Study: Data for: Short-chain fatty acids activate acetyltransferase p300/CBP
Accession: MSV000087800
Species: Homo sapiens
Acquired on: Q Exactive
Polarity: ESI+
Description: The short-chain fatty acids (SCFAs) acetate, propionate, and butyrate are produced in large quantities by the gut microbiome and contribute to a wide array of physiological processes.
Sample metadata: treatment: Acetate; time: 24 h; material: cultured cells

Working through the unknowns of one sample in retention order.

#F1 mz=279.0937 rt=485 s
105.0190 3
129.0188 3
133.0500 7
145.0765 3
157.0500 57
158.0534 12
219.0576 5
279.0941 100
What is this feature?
Best ion formula, uncertain: C18H16OP+.

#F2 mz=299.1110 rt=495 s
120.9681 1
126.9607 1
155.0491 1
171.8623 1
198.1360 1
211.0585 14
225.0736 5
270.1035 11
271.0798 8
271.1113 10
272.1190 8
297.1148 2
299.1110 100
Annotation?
Best structure, with high confidence: Triethyl citrate, CCOC(=O)CC(O)(CC(=O)OCC)C(=O)OCC (C12H20O7, [M+Na]+).

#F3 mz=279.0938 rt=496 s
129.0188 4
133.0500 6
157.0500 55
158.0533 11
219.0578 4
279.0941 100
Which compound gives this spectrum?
Best ion formula, uncertain: C18H16OP+.

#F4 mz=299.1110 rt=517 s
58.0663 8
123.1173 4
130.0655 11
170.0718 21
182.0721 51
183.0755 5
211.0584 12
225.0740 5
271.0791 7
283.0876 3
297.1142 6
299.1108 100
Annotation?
Composition C12H20NaO7+; not identified further.

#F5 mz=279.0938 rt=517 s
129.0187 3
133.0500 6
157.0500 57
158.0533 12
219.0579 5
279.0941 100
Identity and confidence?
Best ion formula, uncertain: C18H16OP+.

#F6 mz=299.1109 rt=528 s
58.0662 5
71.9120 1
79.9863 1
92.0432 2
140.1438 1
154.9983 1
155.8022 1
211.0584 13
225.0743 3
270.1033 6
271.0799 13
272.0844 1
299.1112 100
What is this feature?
[M+Na]+ of C12H20O7, probably Triethyl citrate, CCOC(=O)CC(O)(CC(=O)OCC)C(=O)OCC. Likely class: Carboxylic acids and derivatives. A better scan would help confirm this.
Assigned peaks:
299.1112: C12H20NaO7+ precursor
271.0799: C10H16NaO7+ (loss of C2H4)
225.0743: C9H14NaO5+ (loss of C3H6O2)
211.0584: C8H12NaO5+ (loss of C4H8O2)
Possible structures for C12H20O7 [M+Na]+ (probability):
Triethyl citrate, CCOC(=O)CC(O)(CC(=O)OCC)C(=O)OCC (0.89)
other (0.11)

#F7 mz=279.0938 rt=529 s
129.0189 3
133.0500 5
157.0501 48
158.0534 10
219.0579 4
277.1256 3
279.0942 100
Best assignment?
Best ion formula, uncertain: C18H16OP+.

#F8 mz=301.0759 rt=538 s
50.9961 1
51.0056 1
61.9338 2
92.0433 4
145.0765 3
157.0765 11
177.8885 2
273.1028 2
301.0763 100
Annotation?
Best ion formula, uncertain: C18H15NaOP+. This ion alone may not settle the call.

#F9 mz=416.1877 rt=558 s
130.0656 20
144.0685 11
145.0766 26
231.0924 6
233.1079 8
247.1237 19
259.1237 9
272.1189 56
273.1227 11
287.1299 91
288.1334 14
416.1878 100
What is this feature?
By mass alone: 145.0766 C9H9N2+, 130.0656 C9H8N+. Often a marker: 130.0656 (indole methylene); isomers are possible.

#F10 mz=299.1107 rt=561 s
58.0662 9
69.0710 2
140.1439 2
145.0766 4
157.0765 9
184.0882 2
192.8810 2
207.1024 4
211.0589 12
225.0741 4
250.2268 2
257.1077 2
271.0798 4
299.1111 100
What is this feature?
Composition C12H20NaO7+; not identified further. A better scan would help confirm this.

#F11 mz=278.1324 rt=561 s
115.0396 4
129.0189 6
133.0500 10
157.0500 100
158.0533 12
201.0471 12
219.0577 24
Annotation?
[M+H]+ of C12H20O7, probably Triethyl citrate, CCOC(=O)CC(O)(CC(=O)OCC)C(=O)OCC. Likely class: Carboxylic acids and derivatives. The selected precursor is its M+1 isotope peak.

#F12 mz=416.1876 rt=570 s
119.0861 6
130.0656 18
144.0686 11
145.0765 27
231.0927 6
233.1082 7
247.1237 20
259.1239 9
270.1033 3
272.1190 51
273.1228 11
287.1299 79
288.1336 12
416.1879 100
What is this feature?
By mass alone: 145.0765 C9H9N2+, 130.0656 C9H8N+, 119.0861 C9H11+. Often a marker: 130.0656 (indole methylene); isomers are possible.

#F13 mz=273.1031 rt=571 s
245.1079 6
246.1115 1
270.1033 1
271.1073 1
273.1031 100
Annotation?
Best ion formula, uncertain: C18H13N2O+.
Assigned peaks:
273.1031: C18H13N2O+ precursor
245.1079: C17H13N2+ (loss of CO)
Possible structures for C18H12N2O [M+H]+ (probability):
11,12-dihydroindolo[2,3-a]carbazol-5-ol, Oc1cc2c3ccccc3[nH]c2c2[nH]c3ccccc3c12 (0.13)
5,7-dihydroindolo[2,3-b]carbazol-6-ol, Oc1c2[nH]c3ccccc3c2cc2c1[nH]c1ccccc12 (0.12)
O=C1C2=C3Nc4ccccc4C3C=CN2c2ccccc21 (0.06)
9-(4-hydroxyphenyl)-2,7-phenanthroline, Oc1ccc(-c2cnc3ccc4ccncc4c3c2)cc1 (0.05)
other (0.64)

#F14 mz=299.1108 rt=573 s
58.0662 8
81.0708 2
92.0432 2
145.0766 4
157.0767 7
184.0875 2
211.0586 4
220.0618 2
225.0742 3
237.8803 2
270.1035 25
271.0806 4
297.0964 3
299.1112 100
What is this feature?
Composition C12H20NaO7+; not identified further.

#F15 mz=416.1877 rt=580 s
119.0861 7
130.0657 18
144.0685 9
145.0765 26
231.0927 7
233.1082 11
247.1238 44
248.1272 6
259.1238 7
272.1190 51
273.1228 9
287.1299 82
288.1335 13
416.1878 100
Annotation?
By mass alone: 145.0765 C9H9N2+, 130.0657 C9H8N+, 119.0861 C9H11+. Often a marker: 130.0657 (indole methylene); isomers are possible.
